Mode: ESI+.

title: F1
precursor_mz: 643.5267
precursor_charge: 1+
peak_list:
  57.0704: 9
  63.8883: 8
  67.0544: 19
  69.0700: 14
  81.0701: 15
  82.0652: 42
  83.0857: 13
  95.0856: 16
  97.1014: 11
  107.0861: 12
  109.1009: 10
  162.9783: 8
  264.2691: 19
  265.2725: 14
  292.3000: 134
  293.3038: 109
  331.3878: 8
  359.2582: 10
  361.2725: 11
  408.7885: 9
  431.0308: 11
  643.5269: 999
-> Composition C39H72NaO5+; not identified further. This ion alone may not settle the call. RT 286 s.

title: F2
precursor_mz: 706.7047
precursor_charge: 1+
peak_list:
  56.0498: 60  # C3H6N+
  57.0702: 148  # C4H9+
  67.0544: 65  # C5H7+
  79.0542: 74  # C6H7+
  81.0700: 76  # C6H9+
  82.0652: 215  # C5H8N+
  86.0965: 71  # C5H12N+
  124.9997: 50
  184.0731: 171
  280.2999: 76  # C19H38N+
  292.2999: 999  # C20H38N+
  310.3104: 97  # C20H40NO+
  327.0779: 221
  383.1401: 144
  439.2038: 216
  495.2658: 137
  551.3259: 66
  607.3898: 102
  663.4537: 77
-> A weak lead: Cer 46:1;O2, C46H91NO3, [M+H]+. Confidence 0.58. RT 290 s.

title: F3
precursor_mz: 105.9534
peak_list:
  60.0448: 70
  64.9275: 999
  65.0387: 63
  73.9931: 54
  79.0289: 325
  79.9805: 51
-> No formula scored well. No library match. RT 291 s.

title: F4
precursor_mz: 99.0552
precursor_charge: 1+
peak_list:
  56.0498: 270  # C3H6N+ (loss of HNCO)
  57.0451: 86  # C2H5N2+ (loss of C2H2O)
  58.0291: 143  # C2H4NO+ (loss of C2H3N)
  58.0655: 125
  71.0604: 32  # C3H7N2+ (loss of CO)
  72.0445: 135  # C3H6NO+ (loss of HCN)
  81.0448: 37  # C4H5N2+ (loss of H2O)
  82.0651: 455
  99.0553: 999  # C4H7N2O+ precursor
-> Best ion formula, uncertain: C4H7N2O+. Confidence 0.75. RT 292 s.

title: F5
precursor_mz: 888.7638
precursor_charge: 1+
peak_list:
  67.0544: 878  # C5H7+
  69.0700: 419  # C5H9+
  71.0855: 253  # C5H11+
  79.0543: 453  # C6H7+
  81.0334: 207  # C5H5O+
  81.0699: 999  # C6H9+
  83.0855: 245  # C6H11+
  91.0542: 345  # C7H7+
  93.0699: 544  # C7H9+
  95.0490: 230  # C6H7O+
  95.0855: 738  # C7H11+
  105.0700: 235  # C8H9+
  107.0854: 395  # C8H11+
  109.1012: 300  # C8H13+
  121.1012: 284  # C9H13+
  135.1171: 246  # C10H15+
  179.1432: 246  # C12H19O+
  277.2162: 764  # C18H29O2+
  575.5039: 388  # C37H67O4+
  577.5173: 421  # C37H69O4+
  589.4812: 542  # C37H65O5+
  615.4979: 765  # C39H67O5+
-> Best ion formula, uncertain: C55H102NO7+. RT 293 s.

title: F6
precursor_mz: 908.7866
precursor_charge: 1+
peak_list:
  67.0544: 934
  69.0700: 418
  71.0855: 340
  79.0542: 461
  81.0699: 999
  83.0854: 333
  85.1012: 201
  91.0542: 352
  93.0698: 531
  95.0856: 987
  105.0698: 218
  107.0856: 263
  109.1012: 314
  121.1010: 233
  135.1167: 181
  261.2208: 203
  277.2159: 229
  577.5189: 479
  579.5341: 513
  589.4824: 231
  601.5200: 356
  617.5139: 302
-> Fragments with one fitting formula: 135.1167 C10H15+, 121.1010 C9H13+, 109.1012 C8H13+, 107.0856 C8H11+, 105.0698 C8H9+, 95.0856 C7H11+, 93.0698 C7H9+, 91.0542 C7H7+, 85.1012 C6H13+, 83.0854 C6H11+, 81.0699 C6H9+, 79.0542 C6H7+, 71.0855 C5H11+, 69.0700 C5H9+, 67.0544 C5H7+. No formula scored well. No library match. RT 291 s.

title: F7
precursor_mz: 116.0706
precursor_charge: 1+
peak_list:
  56.0497: 30
  58.0654: 159  # C3H8N+ (loss of C2H2O2)
  59.0733: 105
  70.0653: 999  # C4H8N+ pyrrolinium (proline/pyrrolidine immonium)
  72.0555: 62
  72.0807: 67  # C4H10N+ (loss of CO2)
  74.0602: 83  # C3H8NO+ (loss of C2H2O)
  88.0755: 101  # C4H10NO+ (loss of CO)
  98.0966: 118
  116.0707: 239  # C5H10NO2+ precursor
-> Likely Proline, O=C(O)C1CCCN1 (C5H9NO2, [M+H]+). Class: Carboxylic acids and derivatives. Confidence 0.80. RT 297 s.
Ranked candidates for C5H9NO2 [M+H]+: Proline, O=C(O)C1CCCN1 80% | other 20%

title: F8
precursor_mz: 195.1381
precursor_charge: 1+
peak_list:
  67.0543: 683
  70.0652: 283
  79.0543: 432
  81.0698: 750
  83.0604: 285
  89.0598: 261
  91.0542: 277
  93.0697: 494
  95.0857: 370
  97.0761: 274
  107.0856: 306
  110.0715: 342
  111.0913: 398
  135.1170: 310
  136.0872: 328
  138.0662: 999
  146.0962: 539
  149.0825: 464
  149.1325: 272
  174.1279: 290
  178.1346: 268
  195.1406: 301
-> Precursor loses CH2O2 to 149.1325, C2H4O2 to 135.1170. Fragments with one fitting formula: 149.1325 C11H17+, 138.0662 C6H8N3O+, 135.1170 C10H15+, 107.0856 C8H11+, 95.0857 C7H11+, 93.0697 C7H9+, 91.0542 C7H7+, 89.0598 C4H9O2+, 81.0698 C6H9+, 79.0543 C6H7+, 67.0543 C5H7+. No formula scored well. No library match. RT 295 s.

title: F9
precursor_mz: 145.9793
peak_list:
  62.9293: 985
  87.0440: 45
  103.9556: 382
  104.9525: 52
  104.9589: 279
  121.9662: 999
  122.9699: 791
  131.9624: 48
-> Likely inorganic or metal-containing ion. Confidence 0.80. RT 298 s.

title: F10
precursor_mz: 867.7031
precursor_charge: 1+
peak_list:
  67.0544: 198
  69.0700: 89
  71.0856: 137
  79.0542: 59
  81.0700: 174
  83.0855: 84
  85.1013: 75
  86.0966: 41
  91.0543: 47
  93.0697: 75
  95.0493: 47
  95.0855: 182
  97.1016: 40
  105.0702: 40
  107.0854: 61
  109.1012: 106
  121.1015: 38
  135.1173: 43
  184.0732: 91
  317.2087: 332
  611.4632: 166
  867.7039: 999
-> Fragments with one fitting formula: 135.1173 C10H15+, 121.1015 C9H13+, 109.1012 C8H13+, 107.0854 C8H11+, 105.0702 C8H9+, 97.1016 C7H13+, 95.0855 C7H11+, 95.0493 C6H7O+, 93.0697 C7H9+, 91.0543 C7H7+, 86.0966 C5H12N+, 85.1013 C6H13+, 83.0855 C6H11+, 81.0700 C6H9+, 79.0542 C6H7+, 71.0856 C5H11+, 69.0700 C5H9+, 67.0544 C5H7+. No formula scored well. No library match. RT 287 s.

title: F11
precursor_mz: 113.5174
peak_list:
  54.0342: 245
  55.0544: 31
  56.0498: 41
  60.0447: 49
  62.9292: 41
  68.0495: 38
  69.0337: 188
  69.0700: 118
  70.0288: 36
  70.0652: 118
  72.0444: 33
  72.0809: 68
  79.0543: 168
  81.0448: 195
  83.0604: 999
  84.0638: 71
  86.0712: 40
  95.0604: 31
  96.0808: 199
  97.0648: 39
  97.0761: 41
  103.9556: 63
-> No formula scored well. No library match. RT 298 s.

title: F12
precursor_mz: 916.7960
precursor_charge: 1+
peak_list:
  67.0544: 856  # C5H7+
  69.0700: 433  # C5H9+
  71.0856: 228  # C5H11+
  79.0543: 430  # C6H7+
  81.0700: 886  # C6H9+
  83.0856: 243  # C6H11+
  91.0544: 254  # C7H7+
  93.0698: 438  # C7H9+
  95.0490: 203  # C6H7O+
  95.0855: 682  # C7H11+
  105.0700: 297  # C8H9+
  107.0859: 233  # C8H11+
  109.1011: 263  # C8H13+
  121.1011: 200  # C9H13+
  135.1169: 189  # C10H15+
  179.1434: 235  # C12H19O+
  277.2164: 897  # C18H29O2+
  577.5194: 871  # C37H69O4+
  589.4828: 732  # C37H65O5+
  601.5154: 197
  615.4981: 999  # C39H67O5+
  617.5104: 415
-> Best ion formula, uncertain: C57H106NO7+. RT 298 s.

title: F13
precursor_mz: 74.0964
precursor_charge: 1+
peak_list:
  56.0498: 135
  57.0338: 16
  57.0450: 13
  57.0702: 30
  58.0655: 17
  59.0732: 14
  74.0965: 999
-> Likely formula C4H11N ([M+H]+, ion C4H12N+). RT 289 s.

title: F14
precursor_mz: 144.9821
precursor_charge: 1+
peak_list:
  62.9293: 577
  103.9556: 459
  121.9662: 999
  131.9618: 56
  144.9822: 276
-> Likely inorganic or metal-containing ion. Confidence 0.80. RT 289 s.

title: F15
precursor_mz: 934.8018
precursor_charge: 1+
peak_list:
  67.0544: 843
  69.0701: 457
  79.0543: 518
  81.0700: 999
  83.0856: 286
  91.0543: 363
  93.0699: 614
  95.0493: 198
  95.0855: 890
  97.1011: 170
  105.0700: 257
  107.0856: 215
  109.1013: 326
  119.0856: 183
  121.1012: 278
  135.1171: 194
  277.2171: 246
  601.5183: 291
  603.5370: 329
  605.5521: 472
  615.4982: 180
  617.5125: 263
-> Fragments with one fitting formula: 135.1171 C10H15+, 121.1012 C9H13+, 119.0856 C9H11+, 109.1013 C8H13+, 107.0856 C8H11+, 105.0700 C8H9+, 97.1011 C7H13+, 95.0855 C7H11+, 95.0493 C6H7O+, 93.0699 C7H9+, 91.0543 C7H7+, 83.0856 C6H11+, 81.0700 C6H9+, 79.0543 C6H7+, 69.0701 C5H9+, 67.0544 C5H7+. No formula scored well. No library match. RT 297 s.

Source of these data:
Species: Mus musculus
MS platform: Q Exactive
Preparation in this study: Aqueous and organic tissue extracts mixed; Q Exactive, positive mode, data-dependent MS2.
Method: Q Exactive, positive mode, ddMS2
Material: oesophagus tissue
Extract: aqueous and organic extracts mixed
Dataset: Mice GIMap Oesophagus Positive
